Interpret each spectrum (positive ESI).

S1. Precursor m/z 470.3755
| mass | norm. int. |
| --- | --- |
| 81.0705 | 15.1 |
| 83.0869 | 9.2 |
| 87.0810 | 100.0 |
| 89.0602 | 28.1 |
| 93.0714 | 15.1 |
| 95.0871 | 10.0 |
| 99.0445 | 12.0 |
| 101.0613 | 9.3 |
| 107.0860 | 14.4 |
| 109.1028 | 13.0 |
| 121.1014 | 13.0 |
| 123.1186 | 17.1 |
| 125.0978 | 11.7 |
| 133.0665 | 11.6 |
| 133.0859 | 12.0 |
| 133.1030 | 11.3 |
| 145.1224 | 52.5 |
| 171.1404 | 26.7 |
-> Low-mass fragments fit 121.1014 C9H13+, 107.0860 C8H11+, 99.0445 C5H7O2+, 89.0602 C4H9O2+, 87.0810 C5H11O+, 81.0705 C6H9+. Commonly read as 89.0602 (polyethylene glycol unit), though other structures fit. RT 278 s.

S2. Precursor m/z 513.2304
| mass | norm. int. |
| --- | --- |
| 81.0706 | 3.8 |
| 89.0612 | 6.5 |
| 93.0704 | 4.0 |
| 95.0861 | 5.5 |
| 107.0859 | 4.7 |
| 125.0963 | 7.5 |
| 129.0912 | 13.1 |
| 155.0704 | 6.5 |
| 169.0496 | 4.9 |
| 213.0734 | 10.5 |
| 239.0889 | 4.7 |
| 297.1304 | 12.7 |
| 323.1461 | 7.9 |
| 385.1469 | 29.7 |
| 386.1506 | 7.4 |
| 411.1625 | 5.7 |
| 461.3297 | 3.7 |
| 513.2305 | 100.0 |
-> Low-mass fragments fit 155.0704 C8H11O3+, 129.0912 C7H13O2+, 125.0963 C8H13O+, 107.0859 C8H11+, 95.0861 C7H11+, 93.0704 C7H9+, 81.0706 C6H9+. Formula candidates: C23H38NaO11+, score 0.37. RT 282 s.

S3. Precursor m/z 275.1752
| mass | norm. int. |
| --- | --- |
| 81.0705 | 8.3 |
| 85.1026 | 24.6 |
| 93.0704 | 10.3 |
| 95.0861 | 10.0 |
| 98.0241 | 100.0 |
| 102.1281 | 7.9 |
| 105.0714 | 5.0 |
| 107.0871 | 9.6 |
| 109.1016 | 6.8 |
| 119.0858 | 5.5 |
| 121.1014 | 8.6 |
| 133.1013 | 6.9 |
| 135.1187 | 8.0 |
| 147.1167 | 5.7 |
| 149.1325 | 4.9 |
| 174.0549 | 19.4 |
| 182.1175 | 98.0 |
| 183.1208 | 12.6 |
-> Likely formula C16H22N2O2 ([M+H]+, ion C16H23N2O2+). Class: Benzene and substituted derivatives. A better scan would help confirm this. Estimated probability 0.88. RT 295 s.
Peak formulas, by exact mass: m/z 182.1175 C10H16NO2+ loss of C6H7N; m/z 174.0549 C10H8NO2+; m/z 149.1325 C11H17+; m/z 147.1167 C11H15+; m/z 121.1014 C9H13+; m/z 119.0858 C9H11+; m/z 109.1016 C8H13+; m/z 102.1281 C6H16N+; m/z 98.0241 C4H4NO2+; m/z 95.0861 C7H11+; m/z 93.0704 C7H9+; m/z 81.0705 C6H9+

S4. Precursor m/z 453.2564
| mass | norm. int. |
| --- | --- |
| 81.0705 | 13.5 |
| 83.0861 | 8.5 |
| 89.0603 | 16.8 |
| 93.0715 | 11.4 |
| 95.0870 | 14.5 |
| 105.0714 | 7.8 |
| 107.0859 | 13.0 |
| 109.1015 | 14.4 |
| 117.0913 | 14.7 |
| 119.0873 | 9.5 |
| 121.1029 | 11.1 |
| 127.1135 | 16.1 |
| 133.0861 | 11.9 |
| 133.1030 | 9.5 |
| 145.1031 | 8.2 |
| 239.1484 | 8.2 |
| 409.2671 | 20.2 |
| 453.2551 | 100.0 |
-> Losses from the precursor: CO2 to 409.2671. Low-mass fragments fit 117.0913 C6H13O2+, 109.1015 C8H13+, 107.0859 C8H11+, 89.0603 C4H9O2+, 83.0861 C6H11+, 81.0705 C6H9+. Commonly read as 89.0603 (polyethylene glycol unit), though other structures fit. RT 296 s.

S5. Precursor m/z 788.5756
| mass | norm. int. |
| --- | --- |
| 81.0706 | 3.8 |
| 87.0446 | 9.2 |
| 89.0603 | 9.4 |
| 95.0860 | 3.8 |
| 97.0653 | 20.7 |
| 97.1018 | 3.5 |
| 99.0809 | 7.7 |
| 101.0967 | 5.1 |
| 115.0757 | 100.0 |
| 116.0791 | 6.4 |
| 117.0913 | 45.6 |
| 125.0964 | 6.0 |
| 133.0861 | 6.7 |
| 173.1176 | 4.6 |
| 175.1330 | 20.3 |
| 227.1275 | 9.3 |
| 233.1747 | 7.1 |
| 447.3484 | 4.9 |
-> Ion formula probably C39H82NO14+. Estimated probability 0.65. RT 314 s.
Peak formulas, by exact mass: m/z 233.1747 C12H25O4+; m/z 227.1275 C12H19O4+; m/z 175.1330 C9H19O3+; m/z 173.1176 C9H17O3+; m/z 125.0964 C8H13O+; m/z 117.0913 C6H13O2+; m/z 115.0757 C6H11O2+; m/z 101.0967 C6H13O+; m/z 99.0809 C6H11O+; m/z 97.0653 C6H9O+; m/z 89.0603 C4H9O2+; m/z 87.0446 C4H7O2+
Candidates for C39H78O14 [M+NH4]+, with the chance of each: CC(O)COC(C)COC(C)COC(C)COC(C)COC(C)COC(C)COC(C)COC(C)COC(C)COC(C)COC(C)COCC1CO1 (in silico): 0.16; other: 0.84

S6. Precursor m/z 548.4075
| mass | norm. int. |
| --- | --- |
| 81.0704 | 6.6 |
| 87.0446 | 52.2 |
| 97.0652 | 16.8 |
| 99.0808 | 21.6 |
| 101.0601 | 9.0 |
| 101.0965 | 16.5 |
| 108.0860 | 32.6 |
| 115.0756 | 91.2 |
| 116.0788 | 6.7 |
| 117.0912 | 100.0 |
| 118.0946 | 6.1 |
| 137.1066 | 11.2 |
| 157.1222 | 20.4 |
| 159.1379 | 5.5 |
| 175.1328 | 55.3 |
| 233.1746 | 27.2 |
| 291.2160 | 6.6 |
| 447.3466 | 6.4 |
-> Formula candidates: C29H59NO6P+, score 0.59. Top candidate: [M+H]+ of C29H58NO6P. If C29H59NO6P+: peaks explained: 175.1328 C9H19O3+, 159.1379 C9H19O2+, 157.1222 C9H17O2+, 117.0912 C6H13O2+, 115.0756 C6H11O2+, 101.0965 C6H13O+, 101.0601 C5H9O2+, 99.0808 C6H11O+, 97.0652 C6H9O+, 87.0446 C4H7O2+, 81.0704 C6H9+. RT 340 s.

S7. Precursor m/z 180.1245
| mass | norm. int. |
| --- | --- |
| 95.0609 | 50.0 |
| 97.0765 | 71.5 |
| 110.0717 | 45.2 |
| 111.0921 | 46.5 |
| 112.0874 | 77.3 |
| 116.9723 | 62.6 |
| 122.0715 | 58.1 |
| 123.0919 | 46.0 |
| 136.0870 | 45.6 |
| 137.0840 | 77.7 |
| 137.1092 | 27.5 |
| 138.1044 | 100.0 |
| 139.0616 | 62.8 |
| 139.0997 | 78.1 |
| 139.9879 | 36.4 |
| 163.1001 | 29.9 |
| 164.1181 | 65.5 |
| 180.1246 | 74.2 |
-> Ion formula C8H14N5+; adduct and structure open. Much of the strong signal is not assigned to this ion. RT 458 s.

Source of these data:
Listed for the study as a whole: Homo sapiens, environmental samples
Mass spectrometer: Orbitrap (Q-Exactive)
Study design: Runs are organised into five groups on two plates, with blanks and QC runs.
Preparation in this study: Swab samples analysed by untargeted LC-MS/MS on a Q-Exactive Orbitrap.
Run details: material: swab
Repository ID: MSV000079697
